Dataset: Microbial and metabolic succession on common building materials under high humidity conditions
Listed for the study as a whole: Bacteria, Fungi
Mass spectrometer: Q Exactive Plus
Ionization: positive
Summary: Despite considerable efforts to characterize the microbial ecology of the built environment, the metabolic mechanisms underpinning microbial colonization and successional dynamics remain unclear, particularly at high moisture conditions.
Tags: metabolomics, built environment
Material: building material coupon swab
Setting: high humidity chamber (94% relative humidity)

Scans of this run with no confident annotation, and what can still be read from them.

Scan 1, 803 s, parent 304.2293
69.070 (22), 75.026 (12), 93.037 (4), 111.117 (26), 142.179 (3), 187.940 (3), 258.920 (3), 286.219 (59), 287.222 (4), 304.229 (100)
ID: Candidate ion formulas, none certain: C16H34NO2S+ (69% of fragment height). If right, neutral C16H33NO2S, [M+H]+. If C16H34NO2S+: fragment formulas: 286.219 C16H32NOS+, 111.117 C8H15+, 93.037 C3H9OS+, 75.026 C3H7S+, 69.070 C5H9+. Precursor loses H2O to 286.219.

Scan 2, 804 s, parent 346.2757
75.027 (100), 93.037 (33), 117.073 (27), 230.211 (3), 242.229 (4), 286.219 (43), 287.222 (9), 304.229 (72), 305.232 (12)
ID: Candidate ion formulas, none certain: C19H40NO2S+ (78% of fragment height). Precursor loses C3H6 to 304.229.

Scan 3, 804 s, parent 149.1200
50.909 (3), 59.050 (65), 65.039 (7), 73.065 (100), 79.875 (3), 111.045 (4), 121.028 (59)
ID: Not annotated.

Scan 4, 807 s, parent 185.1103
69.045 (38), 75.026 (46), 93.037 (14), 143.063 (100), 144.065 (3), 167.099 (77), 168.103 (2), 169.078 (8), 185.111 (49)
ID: Precursor loses H2O to 167.099, C3H6 to 143.063. Low-mass fragments fit 69.045 C3H5N2+.

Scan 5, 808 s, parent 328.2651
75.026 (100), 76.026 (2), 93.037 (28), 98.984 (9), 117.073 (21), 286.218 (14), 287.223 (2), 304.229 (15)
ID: Candidate ion formulas, none certain: C19H38NOS+ (47% of fragment height). Precursor loses C3H6 to 286.218.

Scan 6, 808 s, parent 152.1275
59.049 (5, C3H7O+ (C3H11NO2 lost)), 73.065 (100, C4H9O+ (*CCOCC)), 89.060 (55, C4H9O2+ (C2H9NO lost)), 117.091 (19, C6H13O2+ (H2O + NH3 lost)), 135.101 (37, C6H15O3+ (NH3 lost))
ID: [M+NH4]+ of C6H14O3, probably 2-(2-Ethoxyethoxy)ethanol, CCOCCOCCO. Class: Organooxygen compounds. (p = 0.81).
Chance of each structure for C6H14O3 [M+NH4]+: 2-(2-Ethoxyethoxy)ethanol, CCOCCOCCO, p=0.81 | not listed, p=0.19

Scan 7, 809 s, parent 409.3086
72.920 (6), 147.841 (6), 181.969 (5), 284.176 (100, C19H24O2+•), 285.181 (11), 349.165 (5), 368.258 (12), 409.310 (38, C28H41O2+ precursor)
ID: Composition C28H41O2+; not identified further. This scan alone may not settle the call. (p = 0.94).
Chance of each structure for C28H40O2 [M+H]+: CC(C)C(C)C=CC(C)C1CCC2=C3C=CC4=CC(=O)CCC4(C)C3(O)CCC21C, p=0.08 | CC(C)C(C)C=CC(C)C1CC(O)C2C3=C(CCC12C)C1(C)CCC=CC1=CC3=O (in silico), p=0.03 | not listed, p=0.89

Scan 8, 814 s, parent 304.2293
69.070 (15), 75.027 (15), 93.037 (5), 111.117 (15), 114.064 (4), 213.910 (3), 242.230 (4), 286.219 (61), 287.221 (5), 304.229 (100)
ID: Candidate ion formulas, none certain: C16H34NO2S+ (63% of fragment height). Precursor loses H2O to 286.219. Low-mass fragments fit 111.117 C8H15+, 69.070 C5H9+.

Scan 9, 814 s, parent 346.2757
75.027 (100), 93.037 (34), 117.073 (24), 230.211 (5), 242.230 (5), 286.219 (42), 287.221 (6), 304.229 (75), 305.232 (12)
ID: Candidate ion formulas, none certain: C19H40NO2S+ (81% of fragment height). Precursor loses C3H6 to 304.229.

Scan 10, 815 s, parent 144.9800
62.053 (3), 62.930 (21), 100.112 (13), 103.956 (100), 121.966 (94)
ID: Reads as inorganic or metal-containing ion. (p = 0.80)

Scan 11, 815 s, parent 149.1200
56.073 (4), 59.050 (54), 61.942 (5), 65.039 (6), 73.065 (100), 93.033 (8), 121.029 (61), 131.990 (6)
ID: No annotation.

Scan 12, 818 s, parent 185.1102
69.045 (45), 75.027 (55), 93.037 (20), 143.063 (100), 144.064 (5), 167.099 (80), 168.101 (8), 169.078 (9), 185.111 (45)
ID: Precursor loses H2O to 167.099, C3H6 to 143.063. Low-mass fragments fit 69.045 C3H5N2+.

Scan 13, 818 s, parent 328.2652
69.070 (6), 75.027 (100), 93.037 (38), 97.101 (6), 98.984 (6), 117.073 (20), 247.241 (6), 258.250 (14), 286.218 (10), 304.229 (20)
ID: Candidate ion formulas, none certain: C19H38NOS+ (72% of fragment height). Low-mass fragments fit 97.101 C7H13+, 69.070 C5H9+.

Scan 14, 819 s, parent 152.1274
59.050 (5, C3H7O+ (C3H11NO2 lost)), 69.034 (4, C4H5O+ (C2H13NO2 lost)), 73.065 (100, C4H9O+ (*CCOCC)), 89.060 (45, C4H9O2+ (C2H9NO lost)), 117.091 (15, C6H13O2+ (H2O + NH3 lost)), 131.907 (3), 135.101 (42, C6H15O3+ (NH3 lost)), 148.817 (4)
ID: [M+NH4]+ of C6H14O3, probably 2-(2-Ethoxyethoxy)ethanol, CCOCCOCCO. Class: Organooxygen compounds. (p = 0.81).
Chance of each structure for C6H14O3 [M+NH4]+: 2-(2-Ethoxyethoxy)ethanol, CCOCCOCCO, p=0.81 | not listed, p=0.19

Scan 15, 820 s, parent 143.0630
51.081 (2), 55.062 (2), 69.045 (51, C3H5N2+ (C3H6S lost)), 75.026 (16, C3H7S+ (C3H4N2 lost)), 93.037 (4), 121.051 (2), 143.063 (100, C6H11N2S+ precursor)
ID: C6H11N2S+; most likely C6H10N2S as [M+H]+. No structure assigned. This scan alone may not settle the call. (p = 0.81).
Chance of each structure for C6H10N2S [M+H]+: 3-imidazol-1-ylpropane-1-thiol, SCCCn1ccnc1, p=0.43 | 1-imidazol-1-ylpropane-2-thiol, CC(S)Cn1ccnc1, p=0.03 | not listed, p=0.54

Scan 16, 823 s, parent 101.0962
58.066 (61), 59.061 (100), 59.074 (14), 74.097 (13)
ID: Ion formula probably C6H13O+. This scan alone may not settle the call. Much of the strong signal is not assigned to this ion.

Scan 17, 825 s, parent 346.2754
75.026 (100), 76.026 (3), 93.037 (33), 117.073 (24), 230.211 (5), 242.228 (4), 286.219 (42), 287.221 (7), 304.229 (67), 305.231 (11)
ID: Candidate ion formulas, none certain: C19H40NO2S+ (58% of fragment height). Precursor loses C3H6 to 304.229.

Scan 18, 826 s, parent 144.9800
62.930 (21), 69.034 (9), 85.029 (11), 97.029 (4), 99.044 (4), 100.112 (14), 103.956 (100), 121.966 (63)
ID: Reads as inorganic or metal-containing ion. (p = 0.80)

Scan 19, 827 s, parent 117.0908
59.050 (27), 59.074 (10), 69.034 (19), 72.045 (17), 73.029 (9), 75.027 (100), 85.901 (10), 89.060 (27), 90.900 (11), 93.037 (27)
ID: Composition C6H13O2+; not identified further. This scan alone may not settle the call. Much of the strong signal is not assigned to this ion.

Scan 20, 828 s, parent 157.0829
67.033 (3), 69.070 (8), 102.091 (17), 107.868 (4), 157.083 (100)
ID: Composition C6H14NaO3+; not identified further. This ion alone may not settle the call.

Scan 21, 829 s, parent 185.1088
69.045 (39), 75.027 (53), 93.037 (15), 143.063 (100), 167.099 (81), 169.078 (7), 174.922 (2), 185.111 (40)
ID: Precursor loses H2O to 167.099, C3H6 to 143.063.

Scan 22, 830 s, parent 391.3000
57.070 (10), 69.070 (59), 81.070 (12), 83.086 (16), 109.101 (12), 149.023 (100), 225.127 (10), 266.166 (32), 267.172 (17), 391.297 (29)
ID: Low-mass fragments fit 109.101 C8H13+, 83.086 C6H11+, 81.070 C6H9+, 69.070 C5H9+, 57.070 C4H9+.

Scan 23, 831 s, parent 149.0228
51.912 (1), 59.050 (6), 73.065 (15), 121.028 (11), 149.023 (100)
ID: Ion formula probably C8H5O3+. May be an in-source fragment.

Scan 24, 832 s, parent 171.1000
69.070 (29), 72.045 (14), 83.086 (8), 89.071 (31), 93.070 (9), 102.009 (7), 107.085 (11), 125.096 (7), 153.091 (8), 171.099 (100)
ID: Precursor loses CH2O2 to 125.096, CH2O2 + H2O to 107.085. Low-mass fragments fit 153.091 C9H13O2+, 107.085 C8H11+, 93.070 C7H9+, 83.086 C6H11+.

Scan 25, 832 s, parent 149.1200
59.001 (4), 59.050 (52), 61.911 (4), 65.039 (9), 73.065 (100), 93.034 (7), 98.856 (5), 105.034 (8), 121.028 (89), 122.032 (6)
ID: No confident match or formula.

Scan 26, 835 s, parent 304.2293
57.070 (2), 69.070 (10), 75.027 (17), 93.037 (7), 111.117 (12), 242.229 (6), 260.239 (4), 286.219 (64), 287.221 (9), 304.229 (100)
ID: Candidate ion formulas, none certain: C16H34NO2S+ (76% of fragment height). Precursor loses H2O to 286.219. Low-mass fragments fit 111.117 C8H15+, 69.070 C5H9+.

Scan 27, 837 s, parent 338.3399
69.070 (100, C5H9+), 81.070 (69, C6H9+), 83.086 (87, C6H11+), 95.086 (77, C7H11+), 97.101 (85, C7H13+), 109.101 (53, C8H13+), 121.101 (51, C9H13+), 135.116 (63, C10H15+), 149.132 (47, C11H17+ (C11H27NO lost)), 303.303 (42)
ID: C22H44NO+; most likely C22H43NO as [M+H]+. No structure assigned. Class: Fatty Acyls. (p = 0.96)

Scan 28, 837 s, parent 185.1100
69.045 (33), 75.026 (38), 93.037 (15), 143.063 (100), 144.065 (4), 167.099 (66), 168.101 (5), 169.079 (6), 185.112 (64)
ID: Precursor loses H2O to 167.099, C3H6 to 143.063. Low-mass fragments fit 69.045 C3H5N2+.

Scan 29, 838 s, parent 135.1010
57.034 (3), 69.034 (5, C4H5O+ (C2H10O2 lost)), 73.065 (100, C4H9O+ (C2H6O2 lost)), 89.060 (18, C4H9O2+ (C2H6O lost)), 128.850 (3)
ID: Tentatively 2-(2-Ethoxyethoxy)ethanol, CCOCCOCCO or a related isomer (C6H14O3, [M+H]+). Class: Organooxygen compounds. (p = 0.52).
Chance of each structure for C6H14O3 [M+H]+: 2-(2-Ethoxyethoxy)ethanol, CCOCCOCCO, p=0.48 | not listed, p=0.52

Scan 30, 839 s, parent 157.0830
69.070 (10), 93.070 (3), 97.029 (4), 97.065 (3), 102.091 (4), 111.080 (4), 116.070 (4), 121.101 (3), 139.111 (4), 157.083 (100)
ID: Ion formula probably C6H14NaO3+.

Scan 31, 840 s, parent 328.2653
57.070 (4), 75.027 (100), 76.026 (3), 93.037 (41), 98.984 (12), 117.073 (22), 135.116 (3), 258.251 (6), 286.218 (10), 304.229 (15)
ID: Candidate ion formulas, none certain: C19H38NOS+ (58% of fragment height).

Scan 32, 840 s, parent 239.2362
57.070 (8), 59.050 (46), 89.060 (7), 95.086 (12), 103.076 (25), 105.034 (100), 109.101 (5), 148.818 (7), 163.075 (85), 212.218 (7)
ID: Composition C16H31O+; not identified further.

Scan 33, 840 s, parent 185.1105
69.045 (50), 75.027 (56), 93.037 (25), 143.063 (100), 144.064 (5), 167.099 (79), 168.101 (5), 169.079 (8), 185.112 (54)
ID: Precursor loses H2O to 167.099, C3H6 to 143.063. Low-mass fragments fit 69.045 C3H5N2+.

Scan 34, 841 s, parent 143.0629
55.055 (6, C4H7+ (C2H4N2S lost)), 69.045 (53, C3H5N2+ (C3H6S lost)), 75.027 (23, C3H7S+ (C3H4N2 lost)), 83.086 (5, C6H11+ (N2S lost)), 93.037 (4), 97.102 (16), 98.060 (4), 107.086 (4), 125.023 (28), 143.063 (100, C6H11N2S+ precursor)
ID: C6H11N2S+; most likely C6H10N2S as [M+H]+. No structure assigned. This scan alone may not settle the call. (p = 0.81).
Chance of each structure for C6H10N2S [M+H]+: 3-imidazol-1-ylpropane-1-thiol, SCCCn1ccnc1, p=0.43 | 1-imidazol-1-ylpropane-2-thiol, CC(S)Cn1ccnc1, p=0.03 | not listed, p=0.54
